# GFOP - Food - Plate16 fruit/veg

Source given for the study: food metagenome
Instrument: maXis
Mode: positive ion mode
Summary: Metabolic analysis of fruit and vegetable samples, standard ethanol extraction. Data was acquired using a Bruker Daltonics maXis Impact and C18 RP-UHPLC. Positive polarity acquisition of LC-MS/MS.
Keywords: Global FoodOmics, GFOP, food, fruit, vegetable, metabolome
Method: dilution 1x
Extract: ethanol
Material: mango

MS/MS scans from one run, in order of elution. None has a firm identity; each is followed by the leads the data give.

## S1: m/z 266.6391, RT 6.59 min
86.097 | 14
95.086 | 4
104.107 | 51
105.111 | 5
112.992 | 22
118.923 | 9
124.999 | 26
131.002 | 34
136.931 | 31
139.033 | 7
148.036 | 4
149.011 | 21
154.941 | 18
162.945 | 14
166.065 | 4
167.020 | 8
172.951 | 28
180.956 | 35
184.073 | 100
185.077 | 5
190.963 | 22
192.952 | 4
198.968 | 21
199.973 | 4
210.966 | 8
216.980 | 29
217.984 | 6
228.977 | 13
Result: No confident match or formula.

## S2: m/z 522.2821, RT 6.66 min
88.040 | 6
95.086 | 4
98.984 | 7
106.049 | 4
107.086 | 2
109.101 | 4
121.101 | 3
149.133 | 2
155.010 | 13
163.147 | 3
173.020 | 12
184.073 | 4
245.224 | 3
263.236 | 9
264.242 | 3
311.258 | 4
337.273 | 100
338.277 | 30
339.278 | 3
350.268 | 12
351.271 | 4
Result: Probably LPS 18:2, C24H44NO9P, as [M+H]+. Estimated probability 0.72.

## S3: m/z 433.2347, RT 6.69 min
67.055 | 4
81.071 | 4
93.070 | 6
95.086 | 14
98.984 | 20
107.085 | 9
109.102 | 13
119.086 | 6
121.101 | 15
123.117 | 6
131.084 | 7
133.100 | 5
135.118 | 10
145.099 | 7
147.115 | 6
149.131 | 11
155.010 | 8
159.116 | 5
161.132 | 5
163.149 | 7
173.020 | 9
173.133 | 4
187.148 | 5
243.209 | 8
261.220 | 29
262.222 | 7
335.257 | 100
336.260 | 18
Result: Likely formula C21H37O7P ([M+H]+, ion C21H38O7P+). Likely class: Glycerophospholipids. Estimated probability 0.89.

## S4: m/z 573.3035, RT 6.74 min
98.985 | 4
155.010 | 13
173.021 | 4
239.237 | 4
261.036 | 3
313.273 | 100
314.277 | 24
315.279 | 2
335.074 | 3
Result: Probably LPI 16:0, C25H49O12P, as [M+H]+. Estimated probability 0.90.

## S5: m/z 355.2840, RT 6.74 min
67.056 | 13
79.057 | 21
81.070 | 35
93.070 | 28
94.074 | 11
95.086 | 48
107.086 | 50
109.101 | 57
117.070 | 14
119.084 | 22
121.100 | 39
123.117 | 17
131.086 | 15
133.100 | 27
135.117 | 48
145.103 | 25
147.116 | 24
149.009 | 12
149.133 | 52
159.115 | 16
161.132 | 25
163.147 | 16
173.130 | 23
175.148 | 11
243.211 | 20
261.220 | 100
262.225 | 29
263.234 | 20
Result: Ion formula C21H39O4+; adduct and structure open. Estimated probability 0.99.

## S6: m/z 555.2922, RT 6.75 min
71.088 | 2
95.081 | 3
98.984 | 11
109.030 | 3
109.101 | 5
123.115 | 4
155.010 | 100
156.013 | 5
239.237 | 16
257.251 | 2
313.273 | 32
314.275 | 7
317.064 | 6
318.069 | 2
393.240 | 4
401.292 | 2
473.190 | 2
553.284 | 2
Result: Probably LPI 16:0, C25H49O12P, as [M+H-H2O]+. Estimated probability 0.81.

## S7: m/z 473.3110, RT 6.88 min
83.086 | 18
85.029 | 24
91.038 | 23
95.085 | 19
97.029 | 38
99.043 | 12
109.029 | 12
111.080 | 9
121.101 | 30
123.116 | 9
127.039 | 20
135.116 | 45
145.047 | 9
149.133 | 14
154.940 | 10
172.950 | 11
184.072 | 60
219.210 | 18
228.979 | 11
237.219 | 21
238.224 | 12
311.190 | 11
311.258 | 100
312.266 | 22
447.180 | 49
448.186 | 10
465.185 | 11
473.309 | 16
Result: Precursor loses C6H10O5 to 311.258. Fragments with one fitting formula: 123.116 C9H15+, 121.101 C9H13+, 95.085 C7H11+, 91.038 C3H7O3+, 85.029 C4H5O2+.

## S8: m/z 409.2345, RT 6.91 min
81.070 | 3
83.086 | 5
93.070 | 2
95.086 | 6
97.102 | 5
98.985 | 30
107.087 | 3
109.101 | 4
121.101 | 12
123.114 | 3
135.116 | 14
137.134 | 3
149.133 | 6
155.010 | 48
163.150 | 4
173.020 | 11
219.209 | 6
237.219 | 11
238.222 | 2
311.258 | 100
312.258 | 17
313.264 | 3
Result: A weak lead: LPA 16:1, C19H37O7P, [M+H]+. Estimated probability 0.56.

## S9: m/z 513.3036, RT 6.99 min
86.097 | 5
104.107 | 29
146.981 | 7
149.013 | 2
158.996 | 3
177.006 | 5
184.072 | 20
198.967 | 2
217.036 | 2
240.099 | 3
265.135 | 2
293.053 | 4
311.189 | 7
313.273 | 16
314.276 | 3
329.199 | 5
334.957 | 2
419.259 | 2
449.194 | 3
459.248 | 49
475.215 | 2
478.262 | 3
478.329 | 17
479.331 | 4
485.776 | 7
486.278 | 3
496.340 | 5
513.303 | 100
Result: Fragments with one fitting formula: 104.107 C5H14NO+, 86.097 C5H12N+. Possible markers: 104.107 (choline).

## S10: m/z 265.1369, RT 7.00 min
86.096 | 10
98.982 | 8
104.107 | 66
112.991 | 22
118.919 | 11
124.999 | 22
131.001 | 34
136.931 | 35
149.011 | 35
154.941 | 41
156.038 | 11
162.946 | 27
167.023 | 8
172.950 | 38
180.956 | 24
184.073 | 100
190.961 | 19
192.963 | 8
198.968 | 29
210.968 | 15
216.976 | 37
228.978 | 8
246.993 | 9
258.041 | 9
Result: Fragments with one fitting formula: 104.107 C5H14NO+, 86.096 C5H12N+. Possible markers: 104.107 (choline).

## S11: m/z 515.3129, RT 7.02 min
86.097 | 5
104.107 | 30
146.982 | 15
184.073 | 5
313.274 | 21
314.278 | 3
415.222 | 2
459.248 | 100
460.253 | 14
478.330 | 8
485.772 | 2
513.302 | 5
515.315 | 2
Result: Precursor loses C4H8 to 459.248. Fragments with one fitting formula: 104.107 C5H14NO+. Possible markers: 104.107 (choline).

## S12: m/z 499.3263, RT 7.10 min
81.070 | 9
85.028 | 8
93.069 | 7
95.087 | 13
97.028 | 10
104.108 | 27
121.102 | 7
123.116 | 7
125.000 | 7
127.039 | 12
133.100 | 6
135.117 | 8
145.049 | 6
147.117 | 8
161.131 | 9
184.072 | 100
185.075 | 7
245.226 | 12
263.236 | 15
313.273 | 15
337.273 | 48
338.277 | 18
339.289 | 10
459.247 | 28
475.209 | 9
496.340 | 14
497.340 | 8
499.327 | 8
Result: Precursor loses C6H10O5 to 337.273. Fragments with one fitting formula: 147.117 C11H15+, 135.117 C10H15+, 127.039 C6H7O3+, 123.116 C9H15+, 104.108 C5H14NO+, 97.028 C5H5O2+, 85.028 C4H5O2+, 81.070 C6H9+. Possible markers: 104.108 (choline).

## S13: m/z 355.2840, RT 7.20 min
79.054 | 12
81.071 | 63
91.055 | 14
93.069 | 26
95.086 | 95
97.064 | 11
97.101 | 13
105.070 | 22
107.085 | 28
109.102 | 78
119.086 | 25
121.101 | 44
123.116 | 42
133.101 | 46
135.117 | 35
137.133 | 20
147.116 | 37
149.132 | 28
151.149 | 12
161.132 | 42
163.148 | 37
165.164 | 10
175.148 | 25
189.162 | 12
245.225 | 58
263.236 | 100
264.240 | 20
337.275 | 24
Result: Likely formula C21H38O4 ([M+H]+, ion C21H39O4+). Estimated probability 0.95.

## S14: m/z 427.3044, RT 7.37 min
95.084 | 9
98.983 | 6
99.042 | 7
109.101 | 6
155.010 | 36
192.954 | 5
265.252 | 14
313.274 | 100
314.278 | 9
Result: Precursor loses C6H10O5 to 265.252. Fragments with one fitting formula: 109.101 C8H13+.

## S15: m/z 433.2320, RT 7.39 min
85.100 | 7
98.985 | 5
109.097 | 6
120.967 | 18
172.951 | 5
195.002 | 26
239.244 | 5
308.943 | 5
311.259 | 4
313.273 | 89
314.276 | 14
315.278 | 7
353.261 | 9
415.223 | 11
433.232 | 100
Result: Ion formula C19H39NaO7P+; adduct and structure open.

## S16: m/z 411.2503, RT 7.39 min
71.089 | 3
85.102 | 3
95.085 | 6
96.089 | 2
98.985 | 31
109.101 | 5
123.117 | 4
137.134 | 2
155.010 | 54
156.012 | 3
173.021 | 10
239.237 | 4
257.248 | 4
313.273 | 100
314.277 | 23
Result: Probably LPA 16:0, C19H39O7P, as [M+H]+. Estimated probability 0.78.

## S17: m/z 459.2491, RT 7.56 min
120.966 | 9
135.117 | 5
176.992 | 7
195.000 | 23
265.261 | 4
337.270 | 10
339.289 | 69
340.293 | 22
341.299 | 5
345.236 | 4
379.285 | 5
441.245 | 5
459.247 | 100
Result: Ion formula C21H41NaO7P+; adduct and structure open.

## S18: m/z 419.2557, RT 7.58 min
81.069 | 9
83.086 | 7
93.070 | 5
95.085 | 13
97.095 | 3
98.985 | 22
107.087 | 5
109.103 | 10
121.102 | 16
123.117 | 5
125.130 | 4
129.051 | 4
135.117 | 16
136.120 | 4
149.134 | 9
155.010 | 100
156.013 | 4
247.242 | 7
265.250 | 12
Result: Ion formula C21H40O6P+; adduct and structure open. Likely class: Glycerophospholipids. Estimated probability 0.95.

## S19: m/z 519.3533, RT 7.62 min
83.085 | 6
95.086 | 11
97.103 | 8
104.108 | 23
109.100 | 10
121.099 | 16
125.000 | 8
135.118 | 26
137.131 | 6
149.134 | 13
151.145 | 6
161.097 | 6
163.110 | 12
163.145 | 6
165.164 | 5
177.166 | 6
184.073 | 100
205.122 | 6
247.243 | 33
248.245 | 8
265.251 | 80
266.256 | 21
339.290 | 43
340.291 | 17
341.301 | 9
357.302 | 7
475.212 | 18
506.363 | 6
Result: Precursor loses C6H12O6 to 339.290. Fragments with one fitting formula: 165.164 C12H21+, 83.085 C6H11+.
